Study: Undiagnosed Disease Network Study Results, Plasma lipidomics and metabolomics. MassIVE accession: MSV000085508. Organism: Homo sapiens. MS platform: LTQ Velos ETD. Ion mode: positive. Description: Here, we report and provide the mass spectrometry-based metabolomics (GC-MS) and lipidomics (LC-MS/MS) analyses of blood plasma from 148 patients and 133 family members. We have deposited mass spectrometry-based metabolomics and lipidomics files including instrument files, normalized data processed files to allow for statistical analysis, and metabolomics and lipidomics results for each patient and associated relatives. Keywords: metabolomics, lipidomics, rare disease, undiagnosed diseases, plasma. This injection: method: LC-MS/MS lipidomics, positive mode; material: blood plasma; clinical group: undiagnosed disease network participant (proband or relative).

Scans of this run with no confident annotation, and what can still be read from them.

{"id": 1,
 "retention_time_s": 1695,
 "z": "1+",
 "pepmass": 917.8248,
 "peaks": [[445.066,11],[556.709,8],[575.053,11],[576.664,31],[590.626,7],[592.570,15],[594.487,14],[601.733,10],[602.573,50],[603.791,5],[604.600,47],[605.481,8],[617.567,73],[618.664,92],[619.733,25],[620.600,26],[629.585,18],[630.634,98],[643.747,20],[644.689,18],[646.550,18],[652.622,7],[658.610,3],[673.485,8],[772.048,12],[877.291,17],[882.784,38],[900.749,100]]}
Tentative composition C57H109N2O6+. Another ion of the same compound would help confirm this.

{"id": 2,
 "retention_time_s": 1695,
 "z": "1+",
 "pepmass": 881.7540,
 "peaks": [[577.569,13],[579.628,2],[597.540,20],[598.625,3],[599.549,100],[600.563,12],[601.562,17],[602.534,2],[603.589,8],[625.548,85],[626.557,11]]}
Ion formula C55H102NaO6+; adduct and structure open. A better scan would help confirm this.

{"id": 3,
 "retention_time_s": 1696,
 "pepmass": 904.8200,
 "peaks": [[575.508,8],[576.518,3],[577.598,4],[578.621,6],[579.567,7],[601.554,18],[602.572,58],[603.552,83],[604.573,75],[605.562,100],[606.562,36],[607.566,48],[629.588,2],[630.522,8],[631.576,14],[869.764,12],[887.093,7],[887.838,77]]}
Ion formula C57H108NO6+; adduct and structure open. The selected precursor is its M+2 isotope peak.

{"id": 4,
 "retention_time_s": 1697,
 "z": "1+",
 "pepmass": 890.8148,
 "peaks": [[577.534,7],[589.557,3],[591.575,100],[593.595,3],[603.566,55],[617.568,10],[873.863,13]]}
Tentative composition C56H108NO6+. A better scan would help confirm this.

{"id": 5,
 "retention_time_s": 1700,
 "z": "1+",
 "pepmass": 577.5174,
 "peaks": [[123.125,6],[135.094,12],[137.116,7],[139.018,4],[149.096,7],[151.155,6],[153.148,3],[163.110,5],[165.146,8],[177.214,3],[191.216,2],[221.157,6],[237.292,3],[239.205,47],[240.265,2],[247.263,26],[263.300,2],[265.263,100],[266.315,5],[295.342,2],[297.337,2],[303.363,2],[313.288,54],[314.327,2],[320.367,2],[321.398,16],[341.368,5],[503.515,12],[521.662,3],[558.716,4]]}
Ion formula C37H69O4+; adduct and structure open. A better scan would help confirm this.

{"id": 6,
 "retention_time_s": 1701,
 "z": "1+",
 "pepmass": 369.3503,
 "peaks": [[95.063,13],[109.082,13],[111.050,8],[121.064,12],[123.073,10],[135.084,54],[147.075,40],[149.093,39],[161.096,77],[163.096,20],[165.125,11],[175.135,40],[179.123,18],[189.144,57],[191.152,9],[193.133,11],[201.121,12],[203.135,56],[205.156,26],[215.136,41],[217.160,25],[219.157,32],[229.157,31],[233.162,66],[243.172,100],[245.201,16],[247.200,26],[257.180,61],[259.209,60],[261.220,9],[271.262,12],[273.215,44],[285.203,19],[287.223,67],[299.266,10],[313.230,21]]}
Ion formula C27H45+; adduct and structure open. A better scan would help confirm this. Much of the strong signal is not assigned to this ion.

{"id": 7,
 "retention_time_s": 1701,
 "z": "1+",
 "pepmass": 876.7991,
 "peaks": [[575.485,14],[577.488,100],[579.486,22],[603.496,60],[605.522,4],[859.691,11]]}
Tentative composition C55H106NO6+. Much of the strong signal is not assigned to this ion.

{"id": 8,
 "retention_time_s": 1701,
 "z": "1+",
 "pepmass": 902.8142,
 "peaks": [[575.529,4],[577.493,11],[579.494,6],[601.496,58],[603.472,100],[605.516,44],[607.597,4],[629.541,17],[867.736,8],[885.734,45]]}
Tentative composition C57H108NO6+. Much of the strong signal is not assigned to this ion.

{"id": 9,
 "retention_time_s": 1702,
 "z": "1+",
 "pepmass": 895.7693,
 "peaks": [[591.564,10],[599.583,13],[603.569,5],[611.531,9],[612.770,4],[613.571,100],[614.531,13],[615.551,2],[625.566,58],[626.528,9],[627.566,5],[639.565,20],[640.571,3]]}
Ion formula C56H104NaO6+; adduct and structure open. A better scan would help confirm this.

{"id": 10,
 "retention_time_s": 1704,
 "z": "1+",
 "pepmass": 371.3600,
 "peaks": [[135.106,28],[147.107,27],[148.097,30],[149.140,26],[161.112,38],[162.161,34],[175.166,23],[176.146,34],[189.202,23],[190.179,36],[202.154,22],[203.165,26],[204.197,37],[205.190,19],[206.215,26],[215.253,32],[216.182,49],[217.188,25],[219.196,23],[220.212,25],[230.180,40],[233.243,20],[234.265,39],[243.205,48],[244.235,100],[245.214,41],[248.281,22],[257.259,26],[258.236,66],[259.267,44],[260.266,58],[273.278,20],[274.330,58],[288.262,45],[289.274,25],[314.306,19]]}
Low-mass fragments fit 162.161 C7H20N3O+, 149.140 C5H17N4O+, 148.097 C6H14NO3+.

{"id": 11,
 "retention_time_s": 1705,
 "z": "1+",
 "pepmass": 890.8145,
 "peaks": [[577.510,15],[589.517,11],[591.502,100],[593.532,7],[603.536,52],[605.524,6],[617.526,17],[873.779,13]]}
Ion formula C56H108NO6+; adduct and structure open.

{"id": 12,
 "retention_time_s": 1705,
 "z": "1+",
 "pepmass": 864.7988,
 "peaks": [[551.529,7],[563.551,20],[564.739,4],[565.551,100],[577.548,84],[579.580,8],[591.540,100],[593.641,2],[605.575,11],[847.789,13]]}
Ion formula C54H106NO6+; adduct and structure open. A better scan would help confirm this.

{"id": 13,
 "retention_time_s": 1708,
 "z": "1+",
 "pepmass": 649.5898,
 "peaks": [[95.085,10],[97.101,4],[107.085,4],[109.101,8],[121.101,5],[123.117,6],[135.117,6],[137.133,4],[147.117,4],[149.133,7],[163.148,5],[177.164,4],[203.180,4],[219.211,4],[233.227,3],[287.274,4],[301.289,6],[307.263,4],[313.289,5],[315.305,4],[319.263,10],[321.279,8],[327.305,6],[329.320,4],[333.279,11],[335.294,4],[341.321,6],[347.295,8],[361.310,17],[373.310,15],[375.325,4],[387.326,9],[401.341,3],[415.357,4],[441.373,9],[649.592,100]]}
Tentative composition C45H77O2+. Confidence 0.77.
Peaks:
m/z 649.592 C45H77O2+ (precursor)
m/z 441.373 C30H49O2+
m/z 415.357 C28H47O2+
m/z 401.341 C27H45O2+
m/z 387.326 C26H43O2+
m/z 375.325 C25H43O2+
m/z 373.310 C25H41O2+
m/z 361.310 C24H41O2+
m/z 347.295 C23H39O2+
m/z 341.321 C25H41+
m/z 335.294 C22H39O2+
m/z 333.279 C22H37O2+
m/z 329.320 C24H41+
m/z 327.305 C24H39+
m/z 321.279 C21H37O2+
m/z 319.263 C21H35O2+
m/z 315.305 C23H39+
m/z 313.289 C23H37+
m/z 307.263 C20H35O2+
m/z 301.289 C22H37+
m/z 287.274 C21H35+
m/z 233.227 C17H29+
m/z 219.211 C16H27+
m/z 203.180 C15H23+
m/z 177.164 C13H21+
m/z 163.148 C12H19+
m/z 149.133 C11H17+
m/z 147.117 C11H15+
m/z 137.133 C10H17+
m/z 135.117 C10H15+
m/z 123.117 C9H15+
m/z 121.101 C9H13+
m/z 109.101 C8H13+
m/z 107.085 C8H11+
m/z 97.101 C7H13+
m/z 95.085 C7H11+

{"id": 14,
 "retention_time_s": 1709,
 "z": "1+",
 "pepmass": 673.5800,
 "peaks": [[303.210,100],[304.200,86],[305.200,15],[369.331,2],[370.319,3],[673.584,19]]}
Tentative composition C45H76NaO2+. The selected precursor is its M+2 isotope peak.

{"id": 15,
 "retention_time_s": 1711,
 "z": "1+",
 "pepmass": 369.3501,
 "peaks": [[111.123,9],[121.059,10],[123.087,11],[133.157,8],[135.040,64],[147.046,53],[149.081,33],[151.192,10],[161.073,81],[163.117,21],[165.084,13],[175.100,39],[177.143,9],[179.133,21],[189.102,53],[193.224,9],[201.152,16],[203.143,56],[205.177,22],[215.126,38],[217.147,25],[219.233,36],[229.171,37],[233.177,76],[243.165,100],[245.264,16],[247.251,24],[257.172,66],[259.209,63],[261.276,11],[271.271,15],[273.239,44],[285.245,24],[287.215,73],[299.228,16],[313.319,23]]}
Ion formula C27H45+; adduct and structure open. A better scan would help confirm this. Much of the strong signal is not assigned to this ion.
